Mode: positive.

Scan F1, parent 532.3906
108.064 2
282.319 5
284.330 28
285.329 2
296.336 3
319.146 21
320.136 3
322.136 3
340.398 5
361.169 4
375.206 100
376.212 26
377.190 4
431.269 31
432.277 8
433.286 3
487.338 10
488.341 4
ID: The ion is C32H55NO3P+. A better scan would help confirm this. Retention 517 s.

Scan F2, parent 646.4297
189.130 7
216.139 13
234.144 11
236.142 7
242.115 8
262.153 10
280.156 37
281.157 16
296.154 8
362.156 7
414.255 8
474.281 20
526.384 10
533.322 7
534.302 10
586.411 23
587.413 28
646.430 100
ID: Ion C35H61NNaO8+, likely [M+Na]+ of C35H61NO8; structure open. A better scan would help confirm this. Retention 499 s.
Peak assignments: 646.430 precursor; 586.411 C33H57NNaO6+ (C2H4O2 lost); 280.156 C15H22NO4+; 242.115 C13H17NNaO2+; 236.142 C15H19NNa+; 216.139 C14H18NO+

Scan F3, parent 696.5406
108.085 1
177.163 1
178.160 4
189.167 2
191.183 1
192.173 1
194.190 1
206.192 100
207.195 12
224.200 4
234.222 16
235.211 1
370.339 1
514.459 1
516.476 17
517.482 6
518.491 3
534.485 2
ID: A weak lead: HexCer 34:3;O2, C40H73NO8, [M+H]+. Retention 523 s.
Peak assignments: 234.222 C16H28N+; 206.192 C14H24N+; 178.160 C12H20N+

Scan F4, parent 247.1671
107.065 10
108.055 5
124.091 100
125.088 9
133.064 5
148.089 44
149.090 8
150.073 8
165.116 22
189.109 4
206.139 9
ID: Tentative composition C12H19N6+. A better scan would help confirm this. Much of the strong signal is not assigned to this ion. Retention 516 s.

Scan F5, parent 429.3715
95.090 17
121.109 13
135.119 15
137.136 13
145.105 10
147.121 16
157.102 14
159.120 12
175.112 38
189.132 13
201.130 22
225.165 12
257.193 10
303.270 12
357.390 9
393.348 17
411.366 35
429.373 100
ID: The ion is C29H49O2+. Retention 516 s.

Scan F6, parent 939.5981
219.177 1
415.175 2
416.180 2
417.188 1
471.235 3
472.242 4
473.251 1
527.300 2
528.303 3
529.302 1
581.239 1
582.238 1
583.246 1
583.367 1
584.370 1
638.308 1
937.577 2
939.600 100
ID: Tentative composition C56H84NaO10+. Retention 521 s.
Chance of each structure for C56H84O10 [M+Na]+: CC(C)(C)c1cc(CCC(=O)OCC(CO)(COC(=O)CCc2cc(C(C)(C)C)c(O)c(C(C)(C)C)c2)COC(=O)CCc2cc(C(C)(C)C)c(O)c(C(C)(C)C)c2)cc(C(C)(C)C)c1O: 0.38; something else: 0.62
Peak assignments: 939.600 precursor; 219.177 C15H23O+

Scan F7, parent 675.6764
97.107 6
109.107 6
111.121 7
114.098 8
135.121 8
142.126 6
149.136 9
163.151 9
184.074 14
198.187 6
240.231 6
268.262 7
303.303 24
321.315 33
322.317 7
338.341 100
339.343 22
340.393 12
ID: Tentative composition C44H87N2O2+. A better scan would help confirm this. Retention 504 s.
Peak assignments: 338.341 C22H44NO+; 321.315 C22H41O+; 303.303 C17H39N2O2+; 198.187 C12H24NO+

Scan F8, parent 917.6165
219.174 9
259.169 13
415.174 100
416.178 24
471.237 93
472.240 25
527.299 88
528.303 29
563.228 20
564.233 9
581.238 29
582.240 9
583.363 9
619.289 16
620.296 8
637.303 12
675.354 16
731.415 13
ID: [M+H]+ of C56H84O10; best candidate, uncertain: CC(C)(C)c1cc(CCC(=O)OCC(CO)(COC(=O)CCc2cc(C(C)(C)C)c(O)c(C(C)(C)C)c2)COC(=O)CCc2cc(C(C)(C)C)c(O)c(C(C)(C)C)c2)cc(C(C)(C)C)c1O. A better scan would help confirm this. Retention 521 s.
Chance of each structure for C56H84O10 [M+H]+: CC(C)(C)c1cc(CCC(=O)OCC(CO)(COC(=O)CCc2cc(C(C)(C)C)c(O)c(C(C)(C)C)c2)COC(=O)CCc2cc(C(C)(C)C)c(O)c(C(C)(C)C)c2)cc(C(C)(C)C)c1O: 0.66; something else: 0.34
Peak assignments: 731.415 C44H59O9+ (C12H26O lost); 675.354 C40H51O9+; 637.303 C36H45O10+; 619.289 C36H43O9+; 583.363 C35H51O7+; 581.238 C32H37O10+; 563.228 C32H35O9+; 527.299 C31H43O7+; 415.174 C30H23O2+; 259.169 C17H23O2+; 219.174 C15H23O+

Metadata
Species: Trachymyrmex septentrionalis
Acquired on: impact
Study design: Extracts of Trachymyrmex septentrionalis fungus garden and ants (adults, and treated groups) colonized or treated with three Trichoderma strains, compared with PBS control. The design aims to profile metabolites produced by Trichoderma in fungus gardens.
Run details: treatment: control (PBS); extract: dichloromethane-methanol 2:1; material: ant
Title: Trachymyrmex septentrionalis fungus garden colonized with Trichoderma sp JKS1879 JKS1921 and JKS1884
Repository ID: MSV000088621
